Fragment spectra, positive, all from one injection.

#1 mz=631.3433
major (above 50% of base peak): 455.3119 [C27H44NaO4+]
moderate (10-50%): 135.1173 [C10H15+] 456.3151 631.3474 [precursor]
minor (below 10%): 104.1076 107.0882 120.9636 129.0976 130.1072 132.0968 163.1132 181.1221 [C11H17O2+] 198.0146 205.1218 [C13H17O2+] 308.2612 369.1723 375.2592 437.2805
Interpretation: Ion formula probably C33H52NaO10+. (p = 0.54). It comes off at 423 s.

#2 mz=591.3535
major (above 50% of base peak): 222.1262 [C16H16N+] 335.2106 [C22H27N2O+]
moderate (10-50%): 116.0706 [C5H10NO2+] 188.1424 [C13H18N+] 189.1463 336.2131 363.2058 [C23H27N2O2+]
minor (below 10%): 121.1022 123.1140 130.0620 184.0765 223.1306 229.1521 250.1269 337.2119 [C18H29N2O4+] 363.1463 364.2092 477.2911
Interpretation: Ion formula probably C34H47N4O5+. (p = 0.63). It comes off at 385 s.

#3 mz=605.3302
major (above 50% of base peak): 429.2982
moderate (10-50%): 113.0247 141.0158 [C4H6NaO4+] 167.0665 [C7H12NaO3+] 184.0724 [C9H12O4+•] 199.0213 [C6H8NaO6+] 217.0335 [C8H9O7+] 342.2981 409.3037 430.2964
minor (below 10%): 97.1041 104.1039 137.0591 [C8H9O2+] 390.3034 425.3470 428.3242 544.3410 605.3273 [precursor]
Interpretation: Ion formula probably C31H50NaO10+. This ion alone may not settle the call. (p = 0.71). It comes off at 411 s.

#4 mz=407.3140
major (above 50% of base peak): 123.0447 [C7H7O2+]
moderate (10-50%): 84.0845 111.0442 [C6H7O2+]
minor (below 10%): 84.0496 95.0821 124.0442 130.0831 131.0885 137.0612 149.0628 151.0777 159.1184 191.1168 227.1099 240.1641 257.0921
Interpretation: Ion formula probably C25H43O4+. (p = 0.56). It comes off at 412 s.

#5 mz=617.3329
major (above 50% of base peak): 151.0754 [C9H11O2+]
moderate (10-50%): 152.0780 175.0744 [C11H11O2+] 177.0895 [C11H13O2+] 191.1062 [C12H15O2+] 205.1211 [C13H17O2+] 217.0859 [C13H13O3+] 247.0974 291.0853 [C15H15O6+]
minor (below 10%): 123.0453 135.1174 [C10H15+] 161.1322 [C12H17+] 165.0933 203.1061 [C13H15O2+] 218.0871 248.1008 423.2912 443.3145 [C28H43O4+]
Interpretation: Ion formula probably C34H49O10+. (p = 0.75). It comes off at 396 s.

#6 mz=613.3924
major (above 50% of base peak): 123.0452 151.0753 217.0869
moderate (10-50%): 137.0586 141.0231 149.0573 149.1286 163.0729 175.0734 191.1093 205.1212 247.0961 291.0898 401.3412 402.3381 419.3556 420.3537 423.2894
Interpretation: Small ions: 151.0753 C9H11O2+, 149.1286 C6H17N2O2+. It comes off at 397 s.

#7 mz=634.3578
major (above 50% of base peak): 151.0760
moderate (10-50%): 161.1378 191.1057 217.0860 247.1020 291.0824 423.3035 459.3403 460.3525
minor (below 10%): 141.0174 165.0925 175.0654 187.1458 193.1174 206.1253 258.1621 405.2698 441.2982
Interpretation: Ion formula probably C34H52NO10+. This ion alone may not settle the call. It comes off at 398 s.

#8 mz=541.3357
major (above 50% of base peak): 123.0437 [C7H7O2+]
moderate (10-50%): 147.0446 [C9H7O2+] 161.0603 189.0545 [C11H9O3+] 219.0623 347.2968 348.3000 365.3052 [C23H41O3+]
minor (below 10%): 121.1041 124.0490 137.0588 [C8H9O2+] 149.0579 190.0535 263.0550 [C13H11O6+] 333.2463 371.2933 [C25H39O2+] 430.3066 431.3141 [C27H43O4+]
Interpretation: Ion formula probably C29H49O9+. (p = 0.87). It comes off at 391 s.

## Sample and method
Source: Mus musculus
MS platform: maXis
Study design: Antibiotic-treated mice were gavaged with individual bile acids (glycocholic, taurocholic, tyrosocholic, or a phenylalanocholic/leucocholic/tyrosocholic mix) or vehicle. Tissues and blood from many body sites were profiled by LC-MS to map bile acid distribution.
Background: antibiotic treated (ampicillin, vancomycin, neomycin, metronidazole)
Treatment: gavage of Glycocholic acid
Method: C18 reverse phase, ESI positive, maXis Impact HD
Health: healthy
Extract: methanol-water (7:3)
Material: caecum
Dataset: Antibiotic Mice All Tissue
MassIVE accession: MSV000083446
